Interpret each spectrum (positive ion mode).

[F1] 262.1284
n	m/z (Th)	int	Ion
1	60.0445	999
2	79.0541	62	C6H7+ (C5H13NO6 lost)
3	81.0698	71	C6H9+ (C5H11NO6 lost)
4	95.0854	56	C7H11+ (C4H9NO6 lost)
5	113.0594	132	C6H9O2+ (C5H11NO4 lost)
6	125.0594	120	C7H9O2+ (C4H11NO4 lost)
7	143.0701	170	C7H11O3+ (C4H9NO3 lost)
8	161.0808	68	C7H13O4+ (C4H7NO2 lost)
9	161.1322	60
10	177.0906	236
11	187.0748	63
12	205.0855	208
13	217.0854	125
14	219.0650	105
15	222.0646	62
16	233.0805	61
17	243.0645	73
18	245.0937	103
Call: Tentative composition C11H20NO6+. This scan alone may not settle the call. (p = 0.75). Eluted at 60 s.

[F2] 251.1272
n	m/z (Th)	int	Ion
1	61.0285	134	C2H5O2+ (C12H14O2 lost)
2	67.0542	169	C5H7+ (C9H12O4 lost)
3	79.0541	163	C6H7+ (C8H12O4 lost)
4	81.0698	153	C6H9+ (C8H10O4 lost)
5	83.0491	140	C5H7O+ (C9H12O3 lost)
6	139.0389	225	C7H7O3+ (C7H12O lost)
7	141.0542	328	C7H9O3+ (C7H10O lost)
8	173.0589	132	C11H9O2+ (C3H10O2 lost)
9	177.0906	177	C11H13O2+ (C3H6O2 lost)
10	181.0857	244	C10H13O3+ (C4H6O lost)
11	191.0700	295	C11H11O3+ (C3H8O lost)
12	205.0855	313	C12H13O3+ (C2H6O lost)
13	207.1008	164	C12H15O3+ (C2H4O lost)
14	208.1095	134	C12H16O3+•
15	209.1165	239	C12H17O3+ (C2H2O lost)
16	230.0505	225
17	233.0798	414
18	251.1273	999	C14H19O4+ precursor
Call: C14H19O4+; most likely C14H18O4 as [M+H]+. No structure assigned. (p = 0.82). Eluted at 60 s.

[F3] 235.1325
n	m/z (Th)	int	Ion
1	90.0548	78
2	119.0852	84	C9H11+ (C5H8O3 lost)
3	139.0387	108	C7H7O3+ (C7H12 lost)
4	147.1165	123	C11H15+ (C3H4O3 lost)
5	157.1009	151	C12H13+ (C2H6O3 lost)
6	159.1164	173	C12H15+ (C2H4O3 lost)
7	161.0957	150	C11H13O+ (C3H6O2 lost)
8	175.0751	202	C11H11O2+ (C3H8O lost)
9	175.1113	205	C12H15O+ (C2H4O2 lost)
10	185.0598	91
11	185.0957	105	C13H13O+ (CH6O2 lost)
12	189.0906	207	C12H13O2+ (C2H6O lost)
13	189.1270	131	C13H17O+ (CH2O2 lost)
14	191.0700	141	C11H11O3+ (C3H8 lost)
15	203.1063	108	C13H15O2+ (CH4O lost)
16	207.0648	95
17	217.0829	469
18	235.1320	999	C14H19O3+ precursor
Call: The ion is C14H19O3+. Class: Pyrans. (p = 0.99). Eluted at 62 s.
Candidates for C14H18O3 [M+H]+, with the chance of each: Phomenin B, CC=C(C)C=C(C)c1cc(OC)c(C)c(=O)o1: 0.11; CC=C(C)C=C(C)c1oc(=O)cc(OC)c1C: 0.07; none of these: 0.82

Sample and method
Species named by the depositors: Alternaria
Instrument: Q Exactive
Preparation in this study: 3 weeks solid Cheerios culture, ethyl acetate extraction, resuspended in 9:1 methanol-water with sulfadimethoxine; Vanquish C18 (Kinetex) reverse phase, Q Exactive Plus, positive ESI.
Time: 3 weeks
Extract: ethyl acetate
Material: fungal culture extract
Method: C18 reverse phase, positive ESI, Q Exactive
Project: Chemical and Genetic Fungal Diversity
